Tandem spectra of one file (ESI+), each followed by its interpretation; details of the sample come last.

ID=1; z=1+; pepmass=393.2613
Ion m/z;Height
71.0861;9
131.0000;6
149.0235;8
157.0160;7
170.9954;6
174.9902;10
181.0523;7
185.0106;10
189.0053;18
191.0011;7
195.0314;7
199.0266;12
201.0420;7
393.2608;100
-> Low-mass fragments fit 71.0861 C5H11+. RT = 359 s

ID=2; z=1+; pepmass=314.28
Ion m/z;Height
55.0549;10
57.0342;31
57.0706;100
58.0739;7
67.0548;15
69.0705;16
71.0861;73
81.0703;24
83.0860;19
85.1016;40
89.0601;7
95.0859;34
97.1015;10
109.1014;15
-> Low-mass fragments fit 109.1014 C8H13+, 97.1015 C7H13+, 95.0859 C7H11+, 89.0601 C4H9O2+, 85.1016 C6H13+, 83.0860 C6H11+, 81.0703 C6H9+, 71.0861 C5H11+, 69.0705 C5H9+, 67.0548 C5H7+, 57.0706 C4H9+, 57.0342 C3H5O+, 55.0549 C4H7+. RT = 358 s

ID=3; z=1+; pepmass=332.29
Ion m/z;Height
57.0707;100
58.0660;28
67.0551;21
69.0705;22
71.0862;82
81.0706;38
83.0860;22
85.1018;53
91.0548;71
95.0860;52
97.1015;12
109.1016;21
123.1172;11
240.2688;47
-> Low-mass fragments fit 123.1172 C9H15+, 109.1016 C8H13+, 97.1015 C7H13+, 95.0860 C7H11+, 91.0548 C7H7+, 85.1018 C6H13+, 83.0860 C6H11+, 81.0706 C6H9+, 71.0862 C5H11+, 69.0705 C5H9+, 67.0551 C5H7+, 58.0660 C3H8N+, 57.0707 C4H9+. RT = 359 s

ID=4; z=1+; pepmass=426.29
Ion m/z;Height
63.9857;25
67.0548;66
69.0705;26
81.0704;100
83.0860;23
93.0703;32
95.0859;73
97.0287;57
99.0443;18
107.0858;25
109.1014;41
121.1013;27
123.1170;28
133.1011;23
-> Low-mass fragments fit 123.1170 C9H15+, 109.1014 C8H13+, 107.0858 C8H11+, 99.0443 C5H7O2+, 97.0287 C5H5O2+, 95.0859 C7H11+, 93.0703 C7H9+, 83.0860 C6H11+, 81.0704 C6H9+, 69.0705 C5H9+, 67.0548 C5H7+. RT = 356 s

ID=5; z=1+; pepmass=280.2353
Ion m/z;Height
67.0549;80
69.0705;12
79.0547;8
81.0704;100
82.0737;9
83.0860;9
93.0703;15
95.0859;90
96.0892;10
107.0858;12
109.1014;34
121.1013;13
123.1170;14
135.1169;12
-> Composition C18H31O2+; not identified further. Class: Fatty Acyls. What was isolated is the M+1 isotope of that ion. RT = 359 s

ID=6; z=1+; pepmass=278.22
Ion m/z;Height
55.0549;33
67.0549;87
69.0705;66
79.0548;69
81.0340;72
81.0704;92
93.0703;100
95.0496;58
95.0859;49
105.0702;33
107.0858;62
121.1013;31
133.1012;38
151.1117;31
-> Ion formula probably C18H29O2+. What was isolated is the M+1 isotope of that ion. RT = 358 s

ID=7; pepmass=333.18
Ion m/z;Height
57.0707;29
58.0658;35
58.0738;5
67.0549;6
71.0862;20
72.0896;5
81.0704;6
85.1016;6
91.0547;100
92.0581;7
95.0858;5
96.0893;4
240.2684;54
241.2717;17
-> Low-mass fragments fit 91.0547 C7H7+, 85.1016 C6H13+, 81.0704 C6H9+, 71.0862 C5H11+, 67.0549 C5H7+, 58.0658 C3H8N+, 57.0707 C4H9+. RT = 357 s

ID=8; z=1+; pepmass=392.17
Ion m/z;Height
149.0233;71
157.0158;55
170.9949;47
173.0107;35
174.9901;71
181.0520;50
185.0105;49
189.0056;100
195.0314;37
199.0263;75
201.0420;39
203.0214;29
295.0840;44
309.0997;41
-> Reads as metal adduct ion. A better scan would help confirm this. RT = 357 s

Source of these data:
Sample origin: Euphorbiaceae
Mass spectrometer: Q-Exactive Plus
Preparation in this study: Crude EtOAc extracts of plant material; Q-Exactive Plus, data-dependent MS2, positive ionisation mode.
Method: Q-Exactive Plus, ddMS2, positive mode
Material: plant crude extract
Setting: New Caledonia
Extract: ethyl acetate
Data set: New Caledonian Euphorbiaceae part1
